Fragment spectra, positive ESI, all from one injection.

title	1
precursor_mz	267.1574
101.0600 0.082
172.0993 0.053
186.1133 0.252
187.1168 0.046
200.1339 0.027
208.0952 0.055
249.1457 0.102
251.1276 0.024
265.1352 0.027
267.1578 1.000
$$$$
Tentative composition C15H23O4+. The call may need more than this one scan. Observed at 574 s.

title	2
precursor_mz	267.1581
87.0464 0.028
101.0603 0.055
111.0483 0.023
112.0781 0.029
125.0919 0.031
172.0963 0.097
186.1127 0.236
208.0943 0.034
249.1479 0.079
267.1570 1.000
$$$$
Neutral losses: H2O to 249.1479. By mass alone: 101.0603 C5H9O2+. No formula scored well. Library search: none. Observed at 575 s.

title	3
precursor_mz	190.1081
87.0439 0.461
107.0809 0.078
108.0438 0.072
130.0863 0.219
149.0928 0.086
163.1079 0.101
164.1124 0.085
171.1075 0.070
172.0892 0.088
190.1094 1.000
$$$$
Neutral losses: C2H4O2 to 130.0863. By mass alone: 87.0439 C4H7O2+. Tentative formulas, best first: C8H16NO4+ (34% of fragment height). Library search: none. Observed at 576 s.

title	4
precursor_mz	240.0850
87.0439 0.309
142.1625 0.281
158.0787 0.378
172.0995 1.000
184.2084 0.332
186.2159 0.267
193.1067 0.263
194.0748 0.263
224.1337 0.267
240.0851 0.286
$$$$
By mass alone: 87.0439 C4H7O2+. No formula scored well. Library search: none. Observed at 576 s.

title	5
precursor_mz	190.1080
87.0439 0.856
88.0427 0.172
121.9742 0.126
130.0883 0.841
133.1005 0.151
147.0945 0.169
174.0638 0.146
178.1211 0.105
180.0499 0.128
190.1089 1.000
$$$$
By mass alone: 133.1005 C10H13+, 87.0439 C4H7O2+. No formula scored well. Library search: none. Observed at 577 s.

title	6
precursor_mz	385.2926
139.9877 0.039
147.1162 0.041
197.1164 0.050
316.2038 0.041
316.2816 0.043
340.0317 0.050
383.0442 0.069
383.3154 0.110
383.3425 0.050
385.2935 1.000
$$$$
By mass alone: 147.1162 C11H15+. No formula scored well. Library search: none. Observed at 577 s.

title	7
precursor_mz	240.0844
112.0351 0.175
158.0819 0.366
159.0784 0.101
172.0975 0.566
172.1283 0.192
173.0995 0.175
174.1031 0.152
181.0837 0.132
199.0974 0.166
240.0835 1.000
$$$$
By mass alone: 172.0975 C8H14NO3+, 158.0819 C7H12NO3+. No formula scored well. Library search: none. Observed at 577 s.

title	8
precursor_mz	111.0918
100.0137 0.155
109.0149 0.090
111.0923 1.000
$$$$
Tentative composition C6H11N2+. A better scan would help confirm this. Observed at 577 s.

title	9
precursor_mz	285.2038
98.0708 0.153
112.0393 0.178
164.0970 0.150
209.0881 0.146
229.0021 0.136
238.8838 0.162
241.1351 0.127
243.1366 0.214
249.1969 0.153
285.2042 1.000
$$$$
By mass alone: 98.0708 C4H8N3+. No formula scored well. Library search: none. Observed at 577 s.

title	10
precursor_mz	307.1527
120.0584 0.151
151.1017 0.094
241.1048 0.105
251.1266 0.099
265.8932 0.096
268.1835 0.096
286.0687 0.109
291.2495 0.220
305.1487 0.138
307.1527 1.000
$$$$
Tentative composition C15H24NaO5+. A better scan would help confirm this. Observed at 577 s.

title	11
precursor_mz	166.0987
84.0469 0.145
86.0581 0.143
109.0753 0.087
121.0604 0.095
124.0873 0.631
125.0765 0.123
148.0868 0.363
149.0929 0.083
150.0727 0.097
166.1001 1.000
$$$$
Neutral losses: H2O to 148.0868, C2H2O to 124.0873. By mass alone: 109.0753 C6H9N2+. Tentative formulas, best first: C8H12N3O+ (42% of fragment height). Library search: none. Observed at 580 s.

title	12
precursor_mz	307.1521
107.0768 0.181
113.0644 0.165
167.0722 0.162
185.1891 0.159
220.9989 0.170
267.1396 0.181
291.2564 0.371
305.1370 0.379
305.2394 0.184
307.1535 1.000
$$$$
Tentative composition C15H24NaO5+. Observed at 580 s.

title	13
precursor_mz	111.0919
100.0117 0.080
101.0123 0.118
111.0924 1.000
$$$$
Tentative composition C6H11N2+. A better scan would help confirm this. Observed at 580 s.

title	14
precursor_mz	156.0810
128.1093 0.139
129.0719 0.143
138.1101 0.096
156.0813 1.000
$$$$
Tentative composition C11H10N+. A better scan would help confirm this. Observed at 580 s.

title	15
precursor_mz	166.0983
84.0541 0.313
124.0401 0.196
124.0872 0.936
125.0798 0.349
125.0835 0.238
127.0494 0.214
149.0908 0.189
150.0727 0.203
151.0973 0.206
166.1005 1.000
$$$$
Neutral losses: C2H2O to 124.0872. No formula scored well. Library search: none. Observed at 581 s.

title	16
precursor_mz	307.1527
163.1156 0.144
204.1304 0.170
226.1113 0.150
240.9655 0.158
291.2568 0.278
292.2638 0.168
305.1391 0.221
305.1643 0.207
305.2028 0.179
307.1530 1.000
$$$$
Tentative composition C15H24NaO5+. A better scan would help confirm this. Much of the strong signal is not assigned to this ion. Observed at 581 s.

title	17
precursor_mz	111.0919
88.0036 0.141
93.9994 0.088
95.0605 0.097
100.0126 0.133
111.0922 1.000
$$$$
Composition C6H11N2+; not identified further. Observed at 583 s.

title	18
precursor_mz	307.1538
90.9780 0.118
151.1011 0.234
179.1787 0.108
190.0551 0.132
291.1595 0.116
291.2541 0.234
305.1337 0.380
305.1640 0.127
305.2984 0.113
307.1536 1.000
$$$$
Tentative composition C15H24NaO5+. A better scan would help confirm this. Observed at 583 s.

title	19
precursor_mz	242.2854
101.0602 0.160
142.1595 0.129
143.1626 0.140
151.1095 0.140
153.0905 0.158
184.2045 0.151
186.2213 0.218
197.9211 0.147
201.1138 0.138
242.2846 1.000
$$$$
Tentative composition C16H36N+. Observed at 583 s.

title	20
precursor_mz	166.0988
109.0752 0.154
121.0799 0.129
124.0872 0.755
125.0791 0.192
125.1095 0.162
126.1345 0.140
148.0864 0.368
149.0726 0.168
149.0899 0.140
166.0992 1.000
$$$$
Neutral losses: NH3 to 149.0726, C2H2O to 124.0872. Tentative formulas, best first: C8H12N3O+ (36% of fragment height). If right, neutral C8H11N3O, [M+H]+. If C8H12N3O+: fragments: 148.0864 C8H10N3+, 124.0872 C6H10N3+, 109.0752 C6H9N2+. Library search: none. Observed at 584 s.

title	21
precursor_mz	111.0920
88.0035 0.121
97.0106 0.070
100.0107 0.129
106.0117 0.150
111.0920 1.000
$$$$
Tentative composition C6H11N2+. Observed at 584 s.

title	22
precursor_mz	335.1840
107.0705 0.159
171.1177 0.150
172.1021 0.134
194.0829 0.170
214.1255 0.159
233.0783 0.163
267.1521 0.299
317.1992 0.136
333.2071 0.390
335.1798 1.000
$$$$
By mass alone: 171.1177 C13H15+, 107.0705 C4H11O3+. No formula scored well. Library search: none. Observed at 584 s.

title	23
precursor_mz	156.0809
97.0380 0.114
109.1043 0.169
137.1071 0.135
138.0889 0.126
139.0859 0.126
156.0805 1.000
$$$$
Tentative composition C11H10N+. A better scan would help confirm this. Observed at 584 s.

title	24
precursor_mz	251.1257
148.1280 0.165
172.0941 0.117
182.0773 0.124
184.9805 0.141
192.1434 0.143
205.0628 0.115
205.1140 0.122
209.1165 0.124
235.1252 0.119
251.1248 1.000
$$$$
Tentative composition C12H20NaO4+. A better scan would help confirm this. Observed at 585 s.

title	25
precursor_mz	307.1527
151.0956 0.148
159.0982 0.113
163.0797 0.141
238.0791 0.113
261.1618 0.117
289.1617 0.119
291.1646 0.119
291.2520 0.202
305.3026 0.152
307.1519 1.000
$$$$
Tentative composition C15H24NaO5+. A better scan would help confirm this. Observed at 585 s.

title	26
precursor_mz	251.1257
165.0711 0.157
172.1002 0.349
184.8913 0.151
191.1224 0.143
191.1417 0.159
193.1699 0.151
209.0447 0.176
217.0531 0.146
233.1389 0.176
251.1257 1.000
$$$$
Tentative composition C12H20NaO4+. A better scan would help confirm this. Observed at 587 s.

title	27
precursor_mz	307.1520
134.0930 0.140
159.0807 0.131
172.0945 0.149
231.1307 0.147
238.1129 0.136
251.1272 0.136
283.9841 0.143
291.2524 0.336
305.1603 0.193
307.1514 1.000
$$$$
Tentative composition C15H24NaO5+. A better scan would help confirm this. Observed at 587 s.

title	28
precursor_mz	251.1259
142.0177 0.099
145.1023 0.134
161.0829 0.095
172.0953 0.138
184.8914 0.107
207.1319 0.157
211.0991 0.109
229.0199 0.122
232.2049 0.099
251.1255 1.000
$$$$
Tentative composition C12H20NaO4+. A better scan would help confirm this. Observed at 588 s.

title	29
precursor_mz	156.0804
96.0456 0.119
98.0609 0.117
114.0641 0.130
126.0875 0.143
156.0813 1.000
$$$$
Tentative composition C11H10N+. A better scan would help confirm this. Observed at 588 s.

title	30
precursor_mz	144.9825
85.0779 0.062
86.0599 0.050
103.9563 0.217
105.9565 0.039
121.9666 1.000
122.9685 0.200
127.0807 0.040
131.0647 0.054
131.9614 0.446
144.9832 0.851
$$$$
Probably not a sample metabolite as such: iron adduct ion, FeC3H7NO2+. A better scan would help confirm this. Observed at 589 s.

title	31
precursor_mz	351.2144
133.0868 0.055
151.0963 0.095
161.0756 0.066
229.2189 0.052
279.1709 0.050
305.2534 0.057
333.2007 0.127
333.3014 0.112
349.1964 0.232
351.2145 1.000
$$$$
By mass alone: 133.0868 C6H13O3+. Possible markers: 133.0868 (polyethylene glycol unit). No formula scored well. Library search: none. Observed at 591 s.

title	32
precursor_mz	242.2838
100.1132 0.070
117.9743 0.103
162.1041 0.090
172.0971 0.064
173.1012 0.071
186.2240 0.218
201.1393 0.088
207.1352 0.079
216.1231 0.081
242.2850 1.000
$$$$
Composition C16H36N+; not identified further. A better scan would help confirm this. Observed at 591 s.

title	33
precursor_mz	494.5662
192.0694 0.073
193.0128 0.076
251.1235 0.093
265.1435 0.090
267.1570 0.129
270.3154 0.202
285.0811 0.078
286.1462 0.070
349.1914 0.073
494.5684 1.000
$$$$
Tentative composition C34H72N+. Observed at 591 s.

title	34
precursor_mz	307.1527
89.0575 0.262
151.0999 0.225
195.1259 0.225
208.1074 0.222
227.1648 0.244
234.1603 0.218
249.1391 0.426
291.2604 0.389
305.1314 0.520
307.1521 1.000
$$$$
Tentative composition C15H24NaO5+. A better scan would help confirm this. Much of the strong signal is not assigned to this ion. Observed at 591 s.

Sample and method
Listed for the study as a whole: Homo sapiens, environmental samples
Instrument: maXis
Preparation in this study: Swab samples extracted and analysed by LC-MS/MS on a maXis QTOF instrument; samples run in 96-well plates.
Material: house floor surface
Project: Amazon skin and environmental samples
Tags: Amazon, skin, environment
